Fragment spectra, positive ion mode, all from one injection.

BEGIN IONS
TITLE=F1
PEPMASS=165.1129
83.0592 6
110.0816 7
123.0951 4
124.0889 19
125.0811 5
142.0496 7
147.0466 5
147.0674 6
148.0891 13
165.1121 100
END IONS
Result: The ion is C8H13N4+. A better scan would help confirm this. Retention 596 s.

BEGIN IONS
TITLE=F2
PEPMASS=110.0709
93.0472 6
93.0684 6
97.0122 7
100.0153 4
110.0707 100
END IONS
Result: Ion C5H8N3+, likely [M+H]+ of C5H7N3; structure open. Retention 599 s.

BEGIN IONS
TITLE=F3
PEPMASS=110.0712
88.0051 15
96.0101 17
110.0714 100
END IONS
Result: Ion formula probably C5H8N3+. A better scan would help confirm this. Retention 594 s.

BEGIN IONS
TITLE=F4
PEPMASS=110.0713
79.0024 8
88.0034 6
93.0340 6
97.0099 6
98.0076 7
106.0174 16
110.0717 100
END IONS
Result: Ion C5H8N3+, likely [M+H]+ of C5H7N3; structure open. Retention 595 s.

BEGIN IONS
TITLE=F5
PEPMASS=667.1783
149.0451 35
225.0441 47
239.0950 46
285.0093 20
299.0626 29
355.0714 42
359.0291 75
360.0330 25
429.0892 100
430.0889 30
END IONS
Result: Likely siloxane background ion. Estimated probability 0.95. Retention 590 s.

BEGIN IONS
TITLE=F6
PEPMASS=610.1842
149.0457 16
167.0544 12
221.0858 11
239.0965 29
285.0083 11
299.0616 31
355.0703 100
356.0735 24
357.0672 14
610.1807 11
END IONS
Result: Likely siloxane background ion. Estimated probability 0.95. Retention 595 s.

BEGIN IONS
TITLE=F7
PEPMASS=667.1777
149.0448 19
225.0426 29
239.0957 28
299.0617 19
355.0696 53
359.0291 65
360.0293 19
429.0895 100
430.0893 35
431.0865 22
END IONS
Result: Likely siloxane background ion. Estimated probability 0.95. Retention 592 s.

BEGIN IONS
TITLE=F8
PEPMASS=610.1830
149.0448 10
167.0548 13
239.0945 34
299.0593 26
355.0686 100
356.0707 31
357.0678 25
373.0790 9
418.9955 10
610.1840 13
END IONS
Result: Likely siloxane background ion. Estimated probability 0.95. Retention 596 s.

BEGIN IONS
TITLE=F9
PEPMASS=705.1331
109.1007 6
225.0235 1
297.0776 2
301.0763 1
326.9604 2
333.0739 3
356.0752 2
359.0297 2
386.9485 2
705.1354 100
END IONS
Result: Low-mass fragments fit 109.1007 C8H13+. Retention 590 s.

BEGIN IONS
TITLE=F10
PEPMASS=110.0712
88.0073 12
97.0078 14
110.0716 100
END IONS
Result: Ion C5H8N3+, likely [M+H]+ of C5H7N3; structure open. Retention 597 s.

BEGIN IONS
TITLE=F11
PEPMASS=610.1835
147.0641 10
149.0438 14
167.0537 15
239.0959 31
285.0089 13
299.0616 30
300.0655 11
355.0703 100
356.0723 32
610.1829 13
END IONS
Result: Likely siloxane background ion. Estimated probability 0.95. Retention 597 s.

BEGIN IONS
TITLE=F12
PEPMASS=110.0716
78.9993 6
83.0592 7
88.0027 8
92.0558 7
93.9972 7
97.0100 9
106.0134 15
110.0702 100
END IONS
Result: Ion C5H8N3+, likely [M+H]+ of C5H7N3; structure open. Retention 596 s.

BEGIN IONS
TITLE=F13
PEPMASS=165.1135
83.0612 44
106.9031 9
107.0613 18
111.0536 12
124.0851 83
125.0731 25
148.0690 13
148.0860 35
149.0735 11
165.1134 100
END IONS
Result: The ion is C8H13N4+. A better scan would help confirm this. Retention 597 s.

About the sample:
MS platform: maXis
Study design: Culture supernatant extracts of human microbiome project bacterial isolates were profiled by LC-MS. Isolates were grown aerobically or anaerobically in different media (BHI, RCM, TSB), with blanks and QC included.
Method: C18 reverse phase, positive ESI, maXis Impact HD
Run type: blank
Data set: HMP cultures full set
Tags: bacteria, cultures, gut
